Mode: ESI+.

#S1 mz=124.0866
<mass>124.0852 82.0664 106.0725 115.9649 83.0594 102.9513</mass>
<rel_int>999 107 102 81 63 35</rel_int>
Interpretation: The ion is C6H10N3+. tR 426 s.

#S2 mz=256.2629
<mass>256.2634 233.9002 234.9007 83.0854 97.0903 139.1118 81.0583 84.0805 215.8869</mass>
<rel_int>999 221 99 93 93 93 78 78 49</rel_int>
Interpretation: Best ion formula, uncertain: C16H34NO+. This scan alone may not settle the call. tR 426 s.

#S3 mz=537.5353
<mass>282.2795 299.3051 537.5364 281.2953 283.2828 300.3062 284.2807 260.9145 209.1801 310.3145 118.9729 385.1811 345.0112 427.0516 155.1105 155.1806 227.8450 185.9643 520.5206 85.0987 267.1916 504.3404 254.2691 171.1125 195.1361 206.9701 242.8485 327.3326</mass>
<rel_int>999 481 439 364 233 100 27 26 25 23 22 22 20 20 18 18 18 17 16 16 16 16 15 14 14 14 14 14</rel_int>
<ion>"C18H36NO+" "C18H39N2O+" "C34H69N2O2+ (precursor)" "C18H37N2+" "" "" "" "" "" "" "" "" "" "" "" "" "" "" "" "" "" "" "" "" "" "" "" ""</ion>
Interpretation: Tentatively N-[2-(hexadecanoylamino)ethyl]hexadecanamide, CCCCCCCCCCCCCCCC(=O)NCCNC(=O)CCCCCCCCCCCCCCC or a related isomer (C34H68N2O2, [M+H]+). Class: Fatty Acyls. This scan alone may not settle the call. Estimated probability 0.63. tR 446 s.
Ranked candidates for C34H68N2O2 [M+H]+: N-[2-(hexadecanoylamino)ethyl]hexadecanamide, CCCCCCCCCCCCCCCC(=O)NCCNC(=O)CCCCCCCCCCCCCCC 0.63 | other 0.37

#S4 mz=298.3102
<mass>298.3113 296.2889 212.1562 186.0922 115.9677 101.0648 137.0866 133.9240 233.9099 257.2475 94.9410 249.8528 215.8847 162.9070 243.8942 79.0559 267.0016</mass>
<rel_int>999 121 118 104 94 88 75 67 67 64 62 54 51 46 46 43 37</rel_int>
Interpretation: Best ion formula, uncertain: C19H40NO+. tR 454 s.

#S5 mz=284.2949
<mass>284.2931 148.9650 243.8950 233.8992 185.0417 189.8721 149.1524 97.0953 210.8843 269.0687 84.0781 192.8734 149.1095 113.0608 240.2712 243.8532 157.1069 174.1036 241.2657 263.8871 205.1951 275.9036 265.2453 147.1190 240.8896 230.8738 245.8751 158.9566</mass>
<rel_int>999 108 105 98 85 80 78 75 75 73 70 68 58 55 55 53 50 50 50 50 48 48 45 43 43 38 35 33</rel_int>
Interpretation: Best ion formula, uncertain: C18H38NO+. tR 461 s.

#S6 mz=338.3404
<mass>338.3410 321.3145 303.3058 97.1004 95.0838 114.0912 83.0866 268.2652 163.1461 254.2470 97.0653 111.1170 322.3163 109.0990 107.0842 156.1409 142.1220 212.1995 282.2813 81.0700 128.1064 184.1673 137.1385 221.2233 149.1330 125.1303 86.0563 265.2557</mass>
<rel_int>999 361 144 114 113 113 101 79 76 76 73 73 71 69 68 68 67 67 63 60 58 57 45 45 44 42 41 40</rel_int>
<ion>"C22H44NO+ (precursor)" "C22H41O+ loss of NH3" "" "C7H13+" "" "C6H12NO+" "" "" "" "C16H32NO+ loss of C6H12" "C6H9O+" "C8H15+" "" "" "C8H11+" "" "C8H16NO+" "C13H26NO+" "" "C6H9+" "C7H14NO+" "" "" "" "C11H17+" "" "" ""</ion>
Interpretation: A weak lead: FA 22:1 amide, C22H43NO, [M+H]+. Estimated probability 0.58. tR 465 s.

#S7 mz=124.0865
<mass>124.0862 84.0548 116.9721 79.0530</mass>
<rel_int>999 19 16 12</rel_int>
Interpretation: Likely formula C6H9N3 ([M+H]+, ion C6H10N3+). tR 480 s.

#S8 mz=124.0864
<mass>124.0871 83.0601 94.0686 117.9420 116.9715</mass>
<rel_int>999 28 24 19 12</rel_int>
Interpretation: Best ion formula, uncertain: C6H10N3+. tR 501 s.

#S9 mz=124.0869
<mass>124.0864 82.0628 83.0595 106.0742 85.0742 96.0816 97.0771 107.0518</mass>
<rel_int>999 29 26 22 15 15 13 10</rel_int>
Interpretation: The ion is C6H10N3+. This scan alone may not settle the call. tR 522 s.

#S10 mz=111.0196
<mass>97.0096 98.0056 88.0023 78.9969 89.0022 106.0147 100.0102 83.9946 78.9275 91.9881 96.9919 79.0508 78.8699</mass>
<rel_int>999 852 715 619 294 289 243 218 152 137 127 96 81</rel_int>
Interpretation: Best ion formula, uncertain: C2H8O3P+. This scan alone may not settle the call. Much of the strong signal is not assigned to this ion. tR 525 s.

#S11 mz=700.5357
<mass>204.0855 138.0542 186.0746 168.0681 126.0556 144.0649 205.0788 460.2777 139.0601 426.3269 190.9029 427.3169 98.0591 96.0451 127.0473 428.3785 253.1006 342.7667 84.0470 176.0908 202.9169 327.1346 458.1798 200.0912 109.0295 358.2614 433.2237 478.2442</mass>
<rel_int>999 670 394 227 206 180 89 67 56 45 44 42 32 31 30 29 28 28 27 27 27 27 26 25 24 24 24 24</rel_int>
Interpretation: Fragments with one fitting formula: 144.0649 C6H10NO3+, 126.0556 C6H8NO2+. Formula: undetermined. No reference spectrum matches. tR 530 s.

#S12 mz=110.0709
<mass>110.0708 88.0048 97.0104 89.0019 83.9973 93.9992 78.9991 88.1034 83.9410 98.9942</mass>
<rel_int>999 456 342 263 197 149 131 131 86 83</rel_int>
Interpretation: Best ion formula, uncertain: C5H8N3+. This scan alone may not settle the call. Much of the strong signal is not assigned to this ion. tR 546 s.

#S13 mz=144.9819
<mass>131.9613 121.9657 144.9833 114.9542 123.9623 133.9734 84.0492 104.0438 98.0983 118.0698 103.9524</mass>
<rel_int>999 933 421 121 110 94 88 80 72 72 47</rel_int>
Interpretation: Likely inorganic or metal-containing ion. Estimated probability 0.80. tR 554 s.

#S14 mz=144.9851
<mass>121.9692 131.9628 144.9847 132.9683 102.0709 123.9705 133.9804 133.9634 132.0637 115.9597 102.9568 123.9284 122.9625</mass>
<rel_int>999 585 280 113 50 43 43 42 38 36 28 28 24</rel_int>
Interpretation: Likely inorganic or metal-containing ion. This scan alone may not settle the call. Estimated probability 0.65. tR 589 s.

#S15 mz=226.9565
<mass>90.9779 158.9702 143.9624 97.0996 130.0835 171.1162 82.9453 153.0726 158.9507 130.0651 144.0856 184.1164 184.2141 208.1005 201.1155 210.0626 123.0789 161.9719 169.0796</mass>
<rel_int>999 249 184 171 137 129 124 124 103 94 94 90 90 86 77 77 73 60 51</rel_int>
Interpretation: Likely inorganic or metal-containing ion. This scan alone may not settle the call. Estimated probability 0.76. tR 596 s.

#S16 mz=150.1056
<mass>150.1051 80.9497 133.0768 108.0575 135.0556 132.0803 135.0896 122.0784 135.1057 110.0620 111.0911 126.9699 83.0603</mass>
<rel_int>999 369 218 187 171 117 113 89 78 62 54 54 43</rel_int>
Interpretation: Losses from the precursor: C3H6 to 108.0575. Formula: undetermined. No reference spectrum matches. tR 598 s.

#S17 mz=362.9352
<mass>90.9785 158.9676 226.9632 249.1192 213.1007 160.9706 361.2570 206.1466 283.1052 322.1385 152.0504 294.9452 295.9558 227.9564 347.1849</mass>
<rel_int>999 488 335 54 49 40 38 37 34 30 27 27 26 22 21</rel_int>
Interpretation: Likely inorganic or metal-containing ion. Estimated probability 0.80. tR 600 s.

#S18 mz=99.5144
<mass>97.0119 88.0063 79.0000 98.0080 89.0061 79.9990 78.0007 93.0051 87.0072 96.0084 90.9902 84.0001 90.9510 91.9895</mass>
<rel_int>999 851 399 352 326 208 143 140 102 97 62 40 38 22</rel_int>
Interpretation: Formula: undetermined. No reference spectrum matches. tR 602 s.

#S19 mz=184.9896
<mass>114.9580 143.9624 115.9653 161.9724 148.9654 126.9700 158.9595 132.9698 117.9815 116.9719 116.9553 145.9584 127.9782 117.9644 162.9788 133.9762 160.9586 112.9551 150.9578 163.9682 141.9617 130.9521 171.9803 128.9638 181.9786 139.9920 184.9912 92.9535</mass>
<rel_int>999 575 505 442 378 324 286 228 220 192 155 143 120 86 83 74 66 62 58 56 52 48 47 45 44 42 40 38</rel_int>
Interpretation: Likely inorganic or metal-containing ion. Estimated probability 0.80. tR 602 s.

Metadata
Species named by the depositors: Homo sapiens
Instrument: maXis
Extract: SPE, 100% methanol elution
Medium: reinforced clostridial medium
Material: culture supernatant
Setting: anaerobic
Method: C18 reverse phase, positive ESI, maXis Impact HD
Strain: Peptoniphilus sp. F0131
Title: HMP cultures full set
MassIVE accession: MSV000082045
